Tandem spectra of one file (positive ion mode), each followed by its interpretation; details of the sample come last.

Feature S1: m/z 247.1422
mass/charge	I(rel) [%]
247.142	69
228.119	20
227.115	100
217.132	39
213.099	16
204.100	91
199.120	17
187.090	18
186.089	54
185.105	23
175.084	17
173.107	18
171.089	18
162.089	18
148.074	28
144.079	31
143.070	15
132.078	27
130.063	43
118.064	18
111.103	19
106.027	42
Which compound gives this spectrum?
Mass differences fit CH2O to 217.132. Tentative formulas, best first: C14H19N2O2+ (score 0.59, explains 66%). Assuming C14H19N2O2+: peaks explained: 217.132 C13H17N2O+, 213.099 C13H13N2O+, 204.100 C12H14NO2+, 186.089 C12H12NO+, 185.105 C12H13N2+, 175.084 C10H11N2O+, 171.089 C11H11N2+, 162.089 C10H12NO+, 148.074 C9H10NO+, 144.079 C10H10N+, 118.064 C8H8N+, 106.027 C6H4NO+. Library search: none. Retention time: 0.5 min.

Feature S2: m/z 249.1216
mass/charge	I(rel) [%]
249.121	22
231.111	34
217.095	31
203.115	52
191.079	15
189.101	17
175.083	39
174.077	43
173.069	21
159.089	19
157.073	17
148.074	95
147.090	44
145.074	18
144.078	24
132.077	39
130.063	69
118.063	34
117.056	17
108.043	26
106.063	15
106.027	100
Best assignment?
Best ion formula, uncertain: C13H17N2O3+. Retention time: 0.4 min.
Peaks:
- 106.027 = C6H4NO+ (C7H13NO2 lost)
- 108.043 = C6H6NO+ (C7H11NO2 lost)
- 117.056 = C8H7N+•
- 118.063 = C8H8N+ (C5H9NO3 lost)
- 145.074 = C9H9N2+ (C4H8O3 lost)
- 147.090 = C9H11N2+ (C4H6O3 lost)
- 148.074 = C9H10NO+ (C4H7NO2 lost)
- 159.089 = C10H11N2+ (C3H6O3 lost)
- 173.069 = C10H9N2O+ (C3H8O2 lost)
- 174.077 = C10H10N2O+•
- 191.079 = C10H11N2O2+ (C3H6O lost)
- 203.115 = C12H15N2O+ (CH2O2 lost)
- 217.095 = C12H13N2O2+ (CH4O lost)
- 249.121 = C13H17N2O3+ (precursor)

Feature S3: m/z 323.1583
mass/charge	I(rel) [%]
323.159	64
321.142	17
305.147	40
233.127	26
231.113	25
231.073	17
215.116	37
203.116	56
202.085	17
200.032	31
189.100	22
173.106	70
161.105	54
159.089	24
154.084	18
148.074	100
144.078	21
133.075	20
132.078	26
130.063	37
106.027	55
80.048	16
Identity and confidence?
Mass differences fit H2O to 305.147. By mass alone: 173.106 C11H13N2+, 161.105 C10H13N2+, 154.084 C8H12NO2+, 80.048 C5H6N+. Tentative formulas, best first: C17H19N6O+ (score 0.18, explains 47%). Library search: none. Retention time: 0.4 min.

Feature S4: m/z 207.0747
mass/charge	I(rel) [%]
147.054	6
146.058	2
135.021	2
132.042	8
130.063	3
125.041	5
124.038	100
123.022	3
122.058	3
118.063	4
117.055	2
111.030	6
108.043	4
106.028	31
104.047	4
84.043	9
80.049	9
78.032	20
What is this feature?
C10H11N2O3+; most likely C10H10N2O3 as [M+H]+. No structure assigned. Retention time: 0.6 min.
Peaks:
- 78.032 = C5H4N+ (C5H7NO3 lost)
- 80.049 = C5H6N+ (C5H5NO3 lost)
- 84.043 = C4H6NO+ (C6H5NO2 lost)
- 106.028 = C6H4NO+ (C4H7NO2 lost)
- 124.038 = C6H6NO2+ (C4H5NO lost)
- 132.042 = C8H6NO+ (C2H5NO2 lost)
- 147.054 = C8H7N2O+ (C2H4O2 lost)

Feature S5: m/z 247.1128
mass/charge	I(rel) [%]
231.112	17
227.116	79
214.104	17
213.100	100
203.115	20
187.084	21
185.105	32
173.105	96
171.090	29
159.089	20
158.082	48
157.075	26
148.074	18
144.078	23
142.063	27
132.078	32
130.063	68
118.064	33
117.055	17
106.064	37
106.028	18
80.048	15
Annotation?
By mass alone: 173.105 C11H13N2+, 171.090 C11H11N2+. Formula: undetermined. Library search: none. Retention time: 0.4 min.

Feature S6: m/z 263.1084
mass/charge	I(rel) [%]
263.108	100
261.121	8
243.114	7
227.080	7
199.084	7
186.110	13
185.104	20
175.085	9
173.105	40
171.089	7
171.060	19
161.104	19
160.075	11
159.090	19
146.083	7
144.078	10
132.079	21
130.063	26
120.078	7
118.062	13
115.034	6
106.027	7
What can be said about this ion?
Formula: undetermined. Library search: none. Retention time: 0.3 min.

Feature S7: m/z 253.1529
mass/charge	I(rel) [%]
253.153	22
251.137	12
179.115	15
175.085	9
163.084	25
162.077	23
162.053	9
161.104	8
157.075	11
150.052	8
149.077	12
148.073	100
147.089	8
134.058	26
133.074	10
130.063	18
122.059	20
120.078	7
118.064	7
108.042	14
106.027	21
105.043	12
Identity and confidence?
By mass alone: 163.084 C9H11N2O+, 122.059 C7H8NO+, 118.064 C8H8N+. Formula: undetermined. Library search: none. Retention time: 0.6 min.

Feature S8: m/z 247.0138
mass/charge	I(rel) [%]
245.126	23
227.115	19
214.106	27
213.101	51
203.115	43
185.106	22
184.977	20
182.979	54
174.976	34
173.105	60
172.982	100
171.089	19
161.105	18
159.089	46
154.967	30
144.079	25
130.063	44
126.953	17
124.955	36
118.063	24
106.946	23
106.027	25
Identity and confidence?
Reads as inorganic or metal-containing ion. A better scan would help confirm this. Retention time: 0.2 min.

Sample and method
Species: Mus musculus
Acquired on: maXis
Study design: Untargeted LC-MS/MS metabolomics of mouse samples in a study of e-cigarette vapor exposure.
Extract: methanol
Method: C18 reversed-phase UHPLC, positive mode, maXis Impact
Study: SEED - - E-cig
MassIVE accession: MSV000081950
